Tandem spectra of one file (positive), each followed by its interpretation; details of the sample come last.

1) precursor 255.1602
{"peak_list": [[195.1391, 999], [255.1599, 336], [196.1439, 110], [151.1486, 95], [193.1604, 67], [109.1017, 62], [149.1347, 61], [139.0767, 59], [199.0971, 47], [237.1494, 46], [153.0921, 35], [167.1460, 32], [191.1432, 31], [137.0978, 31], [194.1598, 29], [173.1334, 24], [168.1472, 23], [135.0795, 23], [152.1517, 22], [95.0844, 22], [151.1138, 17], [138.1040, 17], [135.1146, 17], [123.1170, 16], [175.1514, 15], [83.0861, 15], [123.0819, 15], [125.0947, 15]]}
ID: Ion C14H23O4+, likely [M+H]+ of C14H22O4; structure open. (p = 0.89). RT 5.7 min.
Annotated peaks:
  109.1017: C8H13+
  139.0767: C8H11O2+
  151.1486: C11H19+
  193.1604: C13H21O+ (loss of CH2O3)
  195.1391: C12H19O2+ (loss of C2H4O2)
  199.0971: C10H15O4+ (loss of C4H8)
  237.1494: C14H21O3+ (loss of H2O)
  255.1599: C14H23O4+ precursor

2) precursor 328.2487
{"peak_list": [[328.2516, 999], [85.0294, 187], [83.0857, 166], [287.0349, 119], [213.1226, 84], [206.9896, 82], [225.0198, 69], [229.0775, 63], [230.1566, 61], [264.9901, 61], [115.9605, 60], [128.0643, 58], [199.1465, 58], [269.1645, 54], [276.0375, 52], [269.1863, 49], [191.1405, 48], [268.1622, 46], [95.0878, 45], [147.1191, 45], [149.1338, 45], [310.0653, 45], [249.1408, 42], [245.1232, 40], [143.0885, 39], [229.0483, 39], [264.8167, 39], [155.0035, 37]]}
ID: Ion formula probably C18H34NO4+. RT 5.5 min.

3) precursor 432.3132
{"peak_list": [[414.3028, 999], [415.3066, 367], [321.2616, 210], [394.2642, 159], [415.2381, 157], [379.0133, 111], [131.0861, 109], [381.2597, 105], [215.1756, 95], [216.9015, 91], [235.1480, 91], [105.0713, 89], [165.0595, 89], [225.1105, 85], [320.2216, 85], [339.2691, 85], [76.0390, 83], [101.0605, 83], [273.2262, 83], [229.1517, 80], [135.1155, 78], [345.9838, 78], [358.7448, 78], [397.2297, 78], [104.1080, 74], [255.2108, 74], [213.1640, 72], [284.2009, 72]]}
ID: Composition C26H42NO4+; not identified further. RT 5.6 min.

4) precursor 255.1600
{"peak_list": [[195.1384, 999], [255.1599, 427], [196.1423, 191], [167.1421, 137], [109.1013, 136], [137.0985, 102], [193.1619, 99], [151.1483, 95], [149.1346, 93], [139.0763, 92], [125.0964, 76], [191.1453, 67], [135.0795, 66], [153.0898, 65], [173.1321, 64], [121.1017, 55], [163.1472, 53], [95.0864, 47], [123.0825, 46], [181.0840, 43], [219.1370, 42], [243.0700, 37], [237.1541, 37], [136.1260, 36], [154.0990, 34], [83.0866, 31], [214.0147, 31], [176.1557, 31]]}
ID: Ion C14H23O4+, likely [M+H]+ of C14H22O4; structure open. This scan alone may not settle the call. (p = 0.76). RT 5.7 min.
Annotated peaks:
  95.0864: C7H11+
  109.1013: C8H13+
  121.1017: C9H13+
  125.0964: C8H13O+
  139.0763: C8H11O2+
  151.1483: C11H19+
  195.1384: C12H19O2+ (loss of C2H4O2)
  255.1599: C14H23O4+ precursor

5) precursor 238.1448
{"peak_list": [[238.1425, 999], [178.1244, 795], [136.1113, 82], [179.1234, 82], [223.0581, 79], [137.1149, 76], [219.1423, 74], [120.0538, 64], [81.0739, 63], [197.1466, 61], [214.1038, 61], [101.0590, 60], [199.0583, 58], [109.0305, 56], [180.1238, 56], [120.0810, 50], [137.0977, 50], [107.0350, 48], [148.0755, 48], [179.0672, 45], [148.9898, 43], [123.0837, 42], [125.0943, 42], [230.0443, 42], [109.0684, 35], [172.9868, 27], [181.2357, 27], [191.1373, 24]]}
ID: Neutral losses: C2H4O2 to 178.1244. By mass alone: 120.0810 C8H10N+. RT 5.6 min.

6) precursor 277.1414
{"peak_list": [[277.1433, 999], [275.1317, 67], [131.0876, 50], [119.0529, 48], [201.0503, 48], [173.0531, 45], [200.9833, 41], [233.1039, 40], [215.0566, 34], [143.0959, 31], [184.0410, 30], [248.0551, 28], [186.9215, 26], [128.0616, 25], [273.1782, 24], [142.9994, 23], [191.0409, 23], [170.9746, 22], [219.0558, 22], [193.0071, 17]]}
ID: Composition C14H22NaO4+; not identified further. This ion alone may not settle the call. RT 5.7 min.

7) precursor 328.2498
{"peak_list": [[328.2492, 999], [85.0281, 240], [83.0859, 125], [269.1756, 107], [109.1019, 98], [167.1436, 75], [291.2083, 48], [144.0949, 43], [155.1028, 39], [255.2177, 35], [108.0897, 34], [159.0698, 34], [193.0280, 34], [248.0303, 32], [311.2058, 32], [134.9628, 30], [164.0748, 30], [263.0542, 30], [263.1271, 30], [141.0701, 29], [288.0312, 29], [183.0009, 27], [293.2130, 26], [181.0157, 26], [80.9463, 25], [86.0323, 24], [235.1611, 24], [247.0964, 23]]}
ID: Ion formula probably C18H34NO4+. (p = 0.58). RT 5.5 min.
Annotated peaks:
  83.0859: C6H11+
  85.0281: C4H5O2+
  109.1019: C8H13+
  141.0701: C11H9+
  144.0949: C11H12+•
  167.1436: C11H19O+
  269.1756: C15H25O4+ (loss of C3H9N)
  293.2130: C18H29O3+ (loss of H2O + NH3)
  328.2492: C18H34NO4+ precursor

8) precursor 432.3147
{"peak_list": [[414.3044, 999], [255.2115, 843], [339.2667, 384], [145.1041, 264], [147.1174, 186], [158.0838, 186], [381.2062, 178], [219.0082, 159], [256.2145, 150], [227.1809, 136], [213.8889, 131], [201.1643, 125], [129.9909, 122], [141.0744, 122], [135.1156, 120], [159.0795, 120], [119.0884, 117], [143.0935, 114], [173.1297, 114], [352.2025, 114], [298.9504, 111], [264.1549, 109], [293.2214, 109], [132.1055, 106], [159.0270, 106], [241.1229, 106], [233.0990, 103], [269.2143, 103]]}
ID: Neutral losses: H2O to 414.3044. By mass alone: 147.1174 C11H15+, 143.0935 C5H11N4O+. RT 5.5 min.

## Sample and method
Organism or sample type: Homo sapiens
MS platform: maXis 4G
Study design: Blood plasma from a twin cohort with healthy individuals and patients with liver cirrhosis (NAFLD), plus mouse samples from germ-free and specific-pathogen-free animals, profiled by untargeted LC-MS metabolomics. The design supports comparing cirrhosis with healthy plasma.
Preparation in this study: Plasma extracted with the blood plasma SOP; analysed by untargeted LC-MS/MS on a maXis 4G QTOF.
Material: blood plasma
Clinical group: healthy
Data set: Nobel twin study blood plasma
